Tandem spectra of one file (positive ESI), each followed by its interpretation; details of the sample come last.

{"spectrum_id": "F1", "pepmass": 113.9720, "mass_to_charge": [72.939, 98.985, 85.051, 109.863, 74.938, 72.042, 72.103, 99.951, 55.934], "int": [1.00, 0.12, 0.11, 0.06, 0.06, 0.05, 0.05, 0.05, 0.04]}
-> Likely inorganic or metal-containing ion. tR 1.3 min.

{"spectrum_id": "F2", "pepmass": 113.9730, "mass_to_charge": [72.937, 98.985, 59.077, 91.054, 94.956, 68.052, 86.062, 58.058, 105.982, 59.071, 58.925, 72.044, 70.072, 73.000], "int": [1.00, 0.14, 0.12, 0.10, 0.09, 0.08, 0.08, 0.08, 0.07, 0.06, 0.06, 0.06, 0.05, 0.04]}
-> Likely inorganic or metal-containing ion. tR 1.3 min.

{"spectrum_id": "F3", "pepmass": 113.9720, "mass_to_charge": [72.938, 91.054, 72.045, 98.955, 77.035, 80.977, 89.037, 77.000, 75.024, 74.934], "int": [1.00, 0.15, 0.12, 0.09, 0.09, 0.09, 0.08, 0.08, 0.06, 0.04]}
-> Likely inorganic or metal-containing ion. tR 1.3 min.

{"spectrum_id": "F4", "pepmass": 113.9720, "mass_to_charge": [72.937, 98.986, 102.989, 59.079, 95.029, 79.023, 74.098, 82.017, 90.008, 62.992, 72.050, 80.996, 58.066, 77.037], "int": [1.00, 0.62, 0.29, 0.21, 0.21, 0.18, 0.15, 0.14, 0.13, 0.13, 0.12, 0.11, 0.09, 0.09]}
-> Likely inorganic or metal-containing ion. This scan alone may not settle the call. tR 1.4 min.

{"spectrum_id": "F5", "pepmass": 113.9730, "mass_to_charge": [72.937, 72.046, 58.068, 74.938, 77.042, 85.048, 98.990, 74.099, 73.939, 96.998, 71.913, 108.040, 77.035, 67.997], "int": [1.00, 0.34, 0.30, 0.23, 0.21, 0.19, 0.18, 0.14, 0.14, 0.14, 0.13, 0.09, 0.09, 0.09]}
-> Likely inorganic or metal-containing ion. This scan alone may not settle the call. tR 1.4 min.

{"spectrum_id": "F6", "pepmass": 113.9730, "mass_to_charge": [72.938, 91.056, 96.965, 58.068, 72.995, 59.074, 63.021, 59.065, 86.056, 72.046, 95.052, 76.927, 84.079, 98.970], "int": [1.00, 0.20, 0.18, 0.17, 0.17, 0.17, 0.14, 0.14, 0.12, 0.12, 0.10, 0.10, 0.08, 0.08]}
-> Likely inorganic or metal-containing ion. This scan alone may not settle the call. tR 1.7 min.

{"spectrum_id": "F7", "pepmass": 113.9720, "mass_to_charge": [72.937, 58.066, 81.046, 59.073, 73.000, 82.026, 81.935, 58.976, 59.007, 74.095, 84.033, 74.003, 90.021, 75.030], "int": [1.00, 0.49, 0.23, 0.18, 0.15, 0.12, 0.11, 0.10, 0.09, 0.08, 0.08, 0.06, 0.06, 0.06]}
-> Likely inorganic or metal-containing ion. This scan alone may not settle the call. tR 1.8 min.

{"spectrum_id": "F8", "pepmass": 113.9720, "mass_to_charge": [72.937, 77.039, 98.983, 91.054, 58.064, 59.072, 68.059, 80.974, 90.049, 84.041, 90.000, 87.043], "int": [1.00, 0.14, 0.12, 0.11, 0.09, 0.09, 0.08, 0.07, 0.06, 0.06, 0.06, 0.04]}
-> Likely inorganic or metal-containing ion. tR 1.8 min.

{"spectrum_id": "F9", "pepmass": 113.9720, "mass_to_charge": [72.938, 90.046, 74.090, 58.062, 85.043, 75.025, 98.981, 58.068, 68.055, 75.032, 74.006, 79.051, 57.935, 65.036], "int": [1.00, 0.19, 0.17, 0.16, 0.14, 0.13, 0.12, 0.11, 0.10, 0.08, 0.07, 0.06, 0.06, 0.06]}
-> Likely inorganic or metal-containing ion. This scan alone may not settle the call. tR 1.8 min.

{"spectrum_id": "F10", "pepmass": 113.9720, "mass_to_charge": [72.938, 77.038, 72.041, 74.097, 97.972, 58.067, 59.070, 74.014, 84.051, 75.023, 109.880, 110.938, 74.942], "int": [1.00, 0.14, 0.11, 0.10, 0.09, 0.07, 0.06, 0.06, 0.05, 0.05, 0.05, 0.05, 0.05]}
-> Likely inorganic or metal-containing ion. This scan alone may not settle the call. tR 1.9 min.

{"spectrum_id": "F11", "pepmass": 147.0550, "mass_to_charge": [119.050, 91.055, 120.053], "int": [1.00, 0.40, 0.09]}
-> Ion formula C8H7N2O+; adduct and structure open. tR 2.3 min.

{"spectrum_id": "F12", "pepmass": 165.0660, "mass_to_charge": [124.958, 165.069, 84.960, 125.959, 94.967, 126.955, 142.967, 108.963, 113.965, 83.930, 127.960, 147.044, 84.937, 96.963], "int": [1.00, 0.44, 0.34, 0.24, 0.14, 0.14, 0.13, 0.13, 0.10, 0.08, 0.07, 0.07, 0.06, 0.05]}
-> Likely inorganic or metal-containing ion. This scan alone may not settle the call. tR 3.0 min.

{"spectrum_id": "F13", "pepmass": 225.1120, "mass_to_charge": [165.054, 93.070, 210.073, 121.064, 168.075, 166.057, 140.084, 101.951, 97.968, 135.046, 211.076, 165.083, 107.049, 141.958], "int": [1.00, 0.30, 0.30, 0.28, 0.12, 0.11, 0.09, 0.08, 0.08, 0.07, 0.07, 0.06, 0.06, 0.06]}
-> Likely formula C12H16O4 ([M+H]+, ion C12H17O4+). tR 3.1 min.
Fragment ions: m/z 93.070 C7H9+; m/z 107.049 C7H7O+; m/z 121.064 C8H9O+; m/z 135.046 C8H7O2+ loss of C4H10O2; m/z 165.054 C9H9O3+ loss of C3H8O

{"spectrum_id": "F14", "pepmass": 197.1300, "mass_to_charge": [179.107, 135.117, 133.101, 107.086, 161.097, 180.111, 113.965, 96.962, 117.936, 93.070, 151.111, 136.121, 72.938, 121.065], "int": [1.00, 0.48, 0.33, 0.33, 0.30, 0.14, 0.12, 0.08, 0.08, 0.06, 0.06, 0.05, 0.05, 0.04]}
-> Tentative composition C10H17N2O2+. tR 3.3 min.

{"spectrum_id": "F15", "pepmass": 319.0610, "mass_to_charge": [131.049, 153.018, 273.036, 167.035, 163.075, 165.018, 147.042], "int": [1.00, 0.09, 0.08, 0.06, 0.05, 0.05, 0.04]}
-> Probably not a sample metabolite as such: calcium adduct ion, CaC13H15N2O5+. tR 3.4 min.

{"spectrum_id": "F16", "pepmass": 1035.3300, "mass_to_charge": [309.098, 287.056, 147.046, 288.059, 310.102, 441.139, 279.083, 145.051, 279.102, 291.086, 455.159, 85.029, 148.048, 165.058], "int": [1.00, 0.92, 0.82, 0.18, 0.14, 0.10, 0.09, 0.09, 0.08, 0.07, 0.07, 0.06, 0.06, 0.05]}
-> Tentative composition C48H59O25+. tR 3.7 min.
Fragment ions: m/z 85.029 C4H5O2+; m/z 145.051 C6H9O4+; m/z 147.046 C9H7O2+; m/z 279.083 C21H11O+; m/z 279.102 C18H15O3+; m/z 287.056 C15H11O6+; m/z 291.086 C15H15O6+; m/z 309.098 C15H17O7+; m/z 441.139 C20H25O11+

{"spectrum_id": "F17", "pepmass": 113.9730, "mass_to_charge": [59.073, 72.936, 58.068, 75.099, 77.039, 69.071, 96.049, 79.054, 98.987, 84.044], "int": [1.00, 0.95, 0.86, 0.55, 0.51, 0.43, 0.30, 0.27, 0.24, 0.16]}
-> Likely inorganic or metal-containing ion. This scan alone may not settle the call. tR 4.2 min.

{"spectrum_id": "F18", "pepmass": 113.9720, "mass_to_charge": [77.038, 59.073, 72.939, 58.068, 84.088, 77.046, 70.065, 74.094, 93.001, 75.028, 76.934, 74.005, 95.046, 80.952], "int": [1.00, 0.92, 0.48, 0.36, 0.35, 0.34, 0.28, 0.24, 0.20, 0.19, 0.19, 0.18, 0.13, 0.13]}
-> Likely inorganic or metal-containing ion. This scan alone may not settle the call. tR 4.2 min.

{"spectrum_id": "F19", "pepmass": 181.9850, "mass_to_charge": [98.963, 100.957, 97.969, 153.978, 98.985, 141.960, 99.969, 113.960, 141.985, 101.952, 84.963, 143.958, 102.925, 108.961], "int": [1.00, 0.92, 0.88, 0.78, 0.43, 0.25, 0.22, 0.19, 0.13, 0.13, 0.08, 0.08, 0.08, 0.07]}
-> Likely inorganic or metal-containing ion. tR 5.0 min.

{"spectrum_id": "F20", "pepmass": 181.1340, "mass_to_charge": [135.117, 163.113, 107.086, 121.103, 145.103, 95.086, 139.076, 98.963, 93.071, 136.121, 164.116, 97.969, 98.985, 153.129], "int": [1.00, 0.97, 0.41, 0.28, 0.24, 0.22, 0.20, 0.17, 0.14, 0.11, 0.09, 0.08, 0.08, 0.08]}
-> Tentative composition C10H17N2O+. Another ion of the same compound would help confirm this. tR 5.2 min.

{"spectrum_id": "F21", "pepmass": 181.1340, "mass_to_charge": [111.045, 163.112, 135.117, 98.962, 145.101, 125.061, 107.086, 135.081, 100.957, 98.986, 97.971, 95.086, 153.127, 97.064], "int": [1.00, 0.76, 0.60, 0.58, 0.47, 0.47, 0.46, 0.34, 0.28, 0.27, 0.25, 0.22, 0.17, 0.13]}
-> Tentative composition C10H17N2O+. Another ion of the same compound would help confirm this. Much of the strong signal is not assigned to this ion. tR 5.3 min.

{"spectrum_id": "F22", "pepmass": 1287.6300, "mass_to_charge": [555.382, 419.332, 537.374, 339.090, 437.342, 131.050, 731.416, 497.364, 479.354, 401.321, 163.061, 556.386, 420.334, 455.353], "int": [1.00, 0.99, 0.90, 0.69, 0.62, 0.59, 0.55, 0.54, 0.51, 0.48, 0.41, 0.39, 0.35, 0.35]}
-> Tentative composition C63H99O27+. This scan alone may not settle the call. tR 6.0 min.

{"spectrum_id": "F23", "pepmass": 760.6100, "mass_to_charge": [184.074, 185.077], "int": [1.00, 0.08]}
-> Tentative composition C43H85NO7P+. tR 8.1 min.

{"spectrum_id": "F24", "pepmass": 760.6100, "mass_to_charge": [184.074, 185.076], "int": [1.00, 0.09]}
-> Tentative composition C43H85NO7P+. tR 8.2 min.

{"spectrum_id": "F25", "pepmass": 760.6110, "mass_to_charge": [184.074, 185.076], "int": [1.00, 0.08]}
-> Tentative composition C43H85NO7P+. tR 8.2 min.

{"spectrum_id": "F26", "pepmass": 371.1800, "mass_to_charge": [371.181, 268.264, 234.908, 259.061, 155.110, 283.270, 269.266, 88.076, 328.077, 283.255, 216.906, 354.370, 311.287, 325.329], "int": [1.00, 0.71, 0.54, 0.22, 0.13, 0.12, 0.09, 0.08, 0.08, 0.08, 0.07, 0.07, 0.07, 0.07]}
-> Likely siloxane background ion. This scan alone may not settle the call. tR 8.6 min.

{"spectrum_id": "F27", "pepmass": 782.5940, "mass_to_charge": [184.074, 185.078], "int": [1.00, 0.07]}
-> Tentative composition C45H83NO7P+. The selected precursor is its M+2 isotope peak. tR 9.0 min.

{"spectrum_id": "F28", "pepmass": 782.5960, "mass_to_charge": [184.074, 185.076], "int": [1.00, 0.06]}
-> Tentative composition C45H85NO7P+. tR 9.1 min.

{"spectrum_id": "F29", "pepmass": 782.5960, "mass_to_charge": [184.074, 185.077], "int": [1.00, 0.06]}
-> Tentative composition C45H85NO7P+. tR 9.2 min.

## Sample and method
Organism or sample type: Camellia sinensis
Material: green tea
Data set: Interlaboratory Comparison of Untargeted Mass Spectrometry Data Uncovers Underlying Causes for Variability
Tags: natural products, green tea, comparison
Accession: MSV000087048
